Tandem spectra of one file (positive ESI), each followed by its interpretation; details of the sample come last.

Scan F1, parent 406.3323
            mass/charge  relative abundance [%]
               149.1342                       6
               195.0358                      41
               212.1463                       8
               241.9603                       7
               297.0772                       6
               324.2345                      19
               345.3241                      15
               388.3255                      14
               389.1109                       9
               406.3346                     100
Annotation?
Tentative composition C25H44NO3+. It comes off at 182 s.

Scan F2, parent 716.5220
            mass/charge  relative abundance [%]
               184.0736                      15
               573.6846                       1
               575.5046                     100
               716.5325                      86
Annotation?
Tentative composition C39H75NO8P+. Class: Glycerophospholipids. (p = 0.87). It comes off at 385 s.
Peak assignments: 184.0736 C5H15NO4P+ | 575.5046 C37H67O4+

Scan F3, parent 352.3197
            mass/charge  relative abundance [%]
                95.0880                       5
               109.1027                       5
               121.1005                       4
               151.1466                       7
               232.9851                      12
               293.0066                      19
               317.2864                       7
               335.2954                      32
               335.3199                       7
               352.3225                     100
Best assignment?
Ion formula C22H42NO2+; adduct and structure open. It comes off at 129 s.

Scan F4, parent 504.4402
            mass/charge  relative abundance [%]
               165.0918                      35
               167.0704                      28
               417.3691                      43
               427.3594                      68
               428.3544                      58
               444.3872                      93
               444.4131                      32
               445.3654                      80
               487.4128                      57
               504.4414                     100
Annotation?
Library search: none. Formula: undetermined. Precursor loses NH3 to 487.4128, C3H9N to 445.3654. It comes off at 340 s.

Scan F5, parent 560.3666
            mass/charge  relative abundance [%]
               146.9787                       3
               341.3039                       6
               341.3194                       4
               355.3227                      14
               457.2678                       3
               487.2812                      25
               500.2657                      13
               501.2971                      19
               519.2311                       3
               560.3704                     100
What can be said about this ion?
Tentative composition C27H56NNaO7P+. This ion alone may not settle the call. (p = 0.51). It comes off at 155 s.
Peak assignments: 341.3039 C21H41O3+ | 355.3227 C22H43O3+ | 457.2678 C22H43NaO6P+ | 487.2812 C23H45NaO7P+ loss of C4H11N | 501.2971 C24H47NaO7P+ loss of C3H9N | 560.3704 C27H56NNaO7P+ precursor

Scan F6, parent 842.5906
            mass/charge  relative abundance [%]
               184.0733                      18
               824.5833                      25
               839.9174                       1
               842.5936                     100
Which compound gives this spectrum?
Tentatively the lipid PC O-38:5;O3 (C46H84NO10P, [M+H]+). (p = 0.59). It comes off at 269 s.
Peak assignments: 184.0733 C5H15NO4P+ | 824.5833 C46H83NO9P+ loss of H2O | 842.5936 C46H85NO10P+ precursor

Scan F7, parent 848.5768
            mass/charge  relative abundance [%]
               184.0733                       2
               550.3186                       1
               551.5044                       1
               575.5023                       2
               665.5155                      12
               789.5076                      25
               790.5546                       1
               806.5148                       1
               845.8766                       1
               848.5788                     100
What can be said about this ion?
Probably PC 38:4;O, C46H84NO9P, as [M+Na]+. (p = 0.83). It comes off at 339 s.
Peak assignments: 789.5076 C43H75NaO9P+ loss of C3H9N | 848.5788 C46H84NNaO9P+ precursor

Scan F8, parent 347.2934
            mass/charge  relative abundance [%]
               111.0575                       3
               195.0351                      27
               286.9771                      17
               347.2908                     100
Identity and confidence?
Tentative composition C21H40NaO2+. This ion alone may not settle the call. It comes off at 245 s.

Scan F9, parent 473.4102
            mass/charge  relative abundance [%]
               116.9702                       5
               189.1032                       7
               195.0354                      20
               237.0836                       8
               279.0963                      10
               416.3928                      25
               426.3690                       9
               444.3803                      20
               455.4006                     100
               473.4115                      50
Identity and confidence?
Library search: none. Ranked ion formulas (unconfirmed): C30H53N2O2+, score 0.92. If right, neutral C30H52N2O2, [M+H]+. If C30H53N2O2+: fragments: 455.4006 C30H51N2O+, 189.1032 C11H13N2O+. Precursor loses H2O to 455.4006. It comes off at 260 s.

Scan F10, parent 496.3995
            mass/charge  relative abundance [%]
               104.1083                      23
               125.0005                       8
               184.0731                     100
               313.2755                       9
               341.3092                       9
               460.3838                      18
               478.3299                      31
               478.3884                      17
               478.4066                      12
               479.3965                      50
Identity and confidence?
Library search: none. Formula: undetermined. Precursor loses H2O to 478.3884. It comes off at 157 s.

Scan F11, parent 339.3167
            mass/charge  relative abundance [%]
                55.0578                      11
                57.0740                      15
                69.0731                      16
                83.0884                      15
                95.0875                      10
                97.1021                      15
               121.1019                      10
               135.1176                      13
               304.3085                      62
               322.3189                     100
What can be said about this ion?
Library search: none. Formula: undetermined. Small ions: 135.1176 C10H15+, 121.1019 C9H13+, 97.1021 C7H13+. It comes off at 272 s.

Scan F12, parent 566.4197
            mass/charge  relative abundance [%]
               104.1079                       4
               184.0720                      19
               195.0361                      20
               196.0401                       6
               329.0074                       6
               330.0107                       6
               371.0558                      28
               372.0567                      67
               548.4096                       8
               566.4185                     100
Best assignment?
Tentative composition C29H61NO7P+. It comes off at 220 s.

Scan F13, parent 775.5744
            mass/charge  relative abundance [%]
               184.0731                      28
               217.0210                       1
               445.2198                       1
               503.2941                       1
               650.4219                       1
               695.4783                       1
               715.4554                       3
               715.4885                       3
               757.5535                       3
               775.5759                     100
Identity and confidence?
Tentatively the lipid SM 40:7;O2 (C45H79N2O6P, [M+H]+). A better scan would help confirm this. (p = 0.64). It comes off at 321 s.
Peak assignments: 184.0731 C5H15NO4P+ | 775.5759 C45H80N2O6P+ precursor

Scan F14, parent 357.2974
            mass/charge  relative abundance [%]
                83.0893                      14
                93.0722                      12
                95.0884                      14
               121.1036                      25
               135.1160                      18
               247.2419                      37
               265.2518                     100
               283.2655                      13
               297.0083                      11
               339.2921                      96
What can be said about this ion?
Likely formula C21H40O4 ([M+H]+, ion C21H41O4+). Class: Glycerolipids. A better scan would help confirm this. (p = 0.91). It comes off at 172 s.
Peak assignments: 247.2419 C18H31+ | 265.2518 C18H33O+ loss of C3H8O3 | 283.2655 C18H35O2+ loss of C3H6O2 | 339.2921 C21H39O3+ loss of H2O

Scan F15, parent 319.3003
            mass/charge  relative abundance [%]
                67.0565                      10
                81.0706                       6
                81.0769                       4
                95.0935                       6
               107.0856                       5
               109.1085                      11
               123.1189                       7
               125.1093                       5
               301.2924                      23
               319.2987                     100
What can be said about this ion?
Tentative composition C22H39O+. It comes off at 232 s.

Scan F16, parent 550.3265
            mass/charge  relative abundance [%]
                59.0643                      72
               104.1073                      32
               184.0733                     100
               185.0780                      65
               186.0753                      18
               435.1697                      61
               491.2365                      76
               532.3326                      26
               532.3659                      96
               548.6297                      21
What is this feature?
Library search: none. Formula: undetermined. Small ions: 104.1073 C5H14NO+. Often a marker: 104.1073 (choline); isomers are possible. It comes off at 123 s.

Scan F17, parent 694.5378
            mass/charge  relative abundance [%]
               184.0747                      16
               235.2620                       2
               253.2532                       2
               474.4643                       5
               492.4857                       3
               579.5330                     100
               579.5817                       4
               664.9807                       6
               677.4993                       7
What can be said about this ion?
Tentative composition C37H77NO8P+. It comes off at 306 s.

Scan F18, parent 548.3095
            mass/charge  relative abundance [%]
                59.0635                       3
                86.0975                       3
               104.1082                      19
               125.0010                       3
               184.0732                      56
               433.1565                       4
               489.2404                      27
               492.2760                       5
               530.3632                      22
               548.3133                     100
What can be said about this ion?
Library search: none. Formula: undetermined. Small ions: 104.1082 C5H14NO+, 86.0975 C5H12N+. Often a marker: 104.1082 (choline); isomers are possible. It comes off at 127 s.

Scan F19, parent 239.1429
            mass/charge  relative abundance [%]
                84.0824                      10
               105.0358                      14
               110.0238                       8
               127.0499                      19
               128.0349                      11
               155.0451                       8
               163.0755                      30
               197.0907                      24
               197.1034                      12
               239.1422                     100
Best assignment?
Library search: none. Formula: undetermined. It comes off at 182 s.

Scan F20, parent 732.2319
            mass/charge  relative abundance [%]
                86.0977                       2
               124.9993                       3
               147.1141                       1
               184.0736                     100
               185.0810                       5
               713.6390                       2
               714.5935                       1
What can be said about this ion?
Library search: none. Ranked ion formulas (unconfirmed): C29H43NNaO19+, score 0.15. It comes off at 393 s.

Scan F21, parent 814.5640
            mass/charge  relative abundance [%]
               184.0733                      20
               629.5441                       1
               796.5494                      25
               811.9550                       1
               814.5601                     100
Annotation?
Likely formula C44H80NO10P ([M+H]+, ion C44H81NO10P+). (p = 0.80). It comes off at 224 s.
Peak assignments: 184.0733 C5H15NO4P+ | 796.5494 C44H79NO9P+ loss of H2O | 814.5601 C44H81NO10P+ precursor

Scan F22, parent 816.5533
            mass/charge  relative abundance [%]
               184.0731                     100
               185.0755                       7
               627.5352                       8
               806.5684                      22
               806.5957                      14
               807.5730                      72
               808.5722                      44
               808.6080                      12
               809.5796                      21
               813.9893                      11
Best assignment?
Ion formula C47H79NO8P+; adduct and structure open. A better scan would help confirm this. It comes off at 364 s.

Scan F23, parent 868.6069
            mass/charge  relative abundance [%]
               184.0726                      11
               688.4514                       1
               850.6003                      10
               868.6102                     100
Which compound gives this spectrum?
Probably PC 40:5;O2, C48H86NO10P, as [M+H]+. (p = 0.78). It comes off at 309 s.
Peak assignments: 184.0726 C5H15NO4P+ | 850.6003 C48H85NO9P+ loss of H2O | 868.6102 C48H87NO10P+ precursor

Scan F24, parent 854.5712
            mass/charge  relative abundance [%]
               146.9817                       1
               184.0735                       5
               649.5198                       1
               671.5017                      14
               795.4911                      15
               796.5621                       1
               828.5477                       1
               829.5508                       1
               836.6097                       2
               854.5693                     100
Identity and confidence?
Likely formula C48H82NO8P ([M+Na]+, ion C48H82NNaO8P+). Class: Glycerophospholipids. (p = 0.90). It comes off at 362 s.
Peak assignments: 146.9817 C2H5NaO4P+ | 795.4911 C45H73NaO8P+ loss of C3H9N | 828.5477 C46H80NNaO8P+ loss of C2H2 | 854.5693 C48H82NNaO8P+ precursor

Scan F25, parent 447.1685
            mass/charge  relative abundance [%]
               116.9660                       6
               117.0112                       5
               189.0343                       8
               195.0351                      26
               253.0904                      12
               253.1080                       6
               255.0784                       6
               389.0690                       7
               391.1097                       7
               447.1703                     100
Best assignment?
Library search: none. Ranked ion formulas (unconfirmed): C20H33O7P2+, score 0.08. It comes off at 262 s.

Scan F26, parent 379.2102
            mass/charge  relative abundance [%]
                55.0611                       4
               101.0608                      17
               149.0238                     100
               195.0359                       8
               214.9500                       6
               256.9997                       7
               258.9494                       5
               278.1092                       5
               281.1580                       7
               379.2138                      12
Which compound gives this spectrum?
Tentative composition C21H31O6+. Class: Benzene and substituted derivatives. (p = 0.59). It comes off at 315 s.
Peak assignments: 101.0608 C5H9O2+ | 149.0238 C8H5O3+ | 379.2138 C21H31O6+ precursor

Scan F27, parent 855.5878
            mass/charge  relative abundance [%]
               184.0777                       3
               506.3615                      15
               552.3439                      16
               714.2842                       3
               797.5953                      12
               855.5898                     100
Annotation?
Tentative composition C46H84N2O10P+. (p = 0.53). It comes off at 427 s.
Peak assignments: 506.3615 C26H53NO6P+ | 552.3439 C30H51NO6P+ | 797.5953 C45H84NO8P+• | 855.5898 C46H84N2O10P+ precursor

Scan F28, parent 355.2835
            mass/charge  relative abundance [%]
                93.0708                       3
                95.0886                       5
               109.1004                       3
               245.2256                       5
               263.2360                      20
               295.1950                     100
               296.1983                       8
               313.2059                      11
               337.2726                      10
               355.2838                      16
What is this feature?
Ion formula C21H39O4+; adduct and structure open. A better scan would help confirm this. Much of the strong signal is not assigned to this ion. It comes off at 136 s.

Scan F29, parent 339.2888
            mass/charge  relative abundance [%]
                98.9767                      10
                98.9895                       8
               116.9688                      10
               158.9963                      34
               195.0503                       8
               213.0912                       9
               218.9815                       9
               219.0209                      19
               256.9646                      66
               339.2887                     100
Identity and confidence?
Tentative composition C21H39O3+. A better scan would help confirm this. It comes off at 174 s.

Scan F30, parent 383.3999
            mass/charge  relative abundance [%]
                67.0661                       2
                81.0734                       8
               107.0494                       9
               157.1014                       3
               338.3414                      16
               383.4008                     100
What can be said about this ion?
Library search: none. Formula: undetermined. Precursor loses C2H7N to 338.3414. Small ions: 157.1014 C12H13+. It comes off at 272 s.

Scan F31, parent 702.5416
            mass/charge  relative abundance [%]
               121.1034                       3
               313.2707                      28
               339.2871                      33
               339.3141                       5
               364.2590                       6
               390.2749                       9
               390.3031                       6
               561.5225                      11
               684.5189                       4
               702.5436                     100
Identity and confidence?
Tentative composition C39H77NO7P+. A better scan would help confirm this. It comes off at 431 s.

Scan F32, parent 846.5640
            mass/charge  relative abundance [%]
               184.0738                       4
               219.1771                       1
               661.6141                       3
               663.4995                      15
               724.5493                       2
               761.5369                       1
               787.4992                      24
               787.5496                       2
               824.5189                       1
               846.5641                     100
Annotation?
Ion formula C46H82NNaO9P+; adduct and structure open. A better scan would help confirm this. It comes off at 319 s.

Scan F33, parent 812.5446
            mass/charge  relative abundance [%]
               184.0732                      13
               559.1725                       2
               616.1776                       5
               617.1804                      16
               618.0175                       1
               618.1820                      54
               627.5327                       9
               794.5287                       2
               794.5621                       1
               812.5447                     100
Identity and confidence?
Ion formula C44H79NO10P+; adduct and structure open. A better scan would help confirm this. It comes off at 239 s.

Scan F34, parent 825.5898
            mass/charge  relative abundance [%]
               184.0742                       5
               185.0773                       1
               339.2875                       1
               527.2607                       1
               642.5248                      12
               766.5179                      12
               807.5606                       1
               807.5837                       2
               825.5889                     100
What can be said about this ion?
Likely formula C47H83N2O6P ([M+Na]+, ion C47H83N2NaO6P+). Class: Sphingolipids. (p = 0.87). It comes off at 346 s.
Peak assignments: 339.2875 C19H40NaO3+ | 766.5179 C44H74NNaO6P+ loss of C3H9N | 807.5837 C47H81N2NaO5P+ loss of H2O | 825.5889 C47H83N2NaO6P+ precursor

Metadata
Study organism: Homo sapiens/Rattus norvegicus
Sample metadata: method: QTOF positive mode
Data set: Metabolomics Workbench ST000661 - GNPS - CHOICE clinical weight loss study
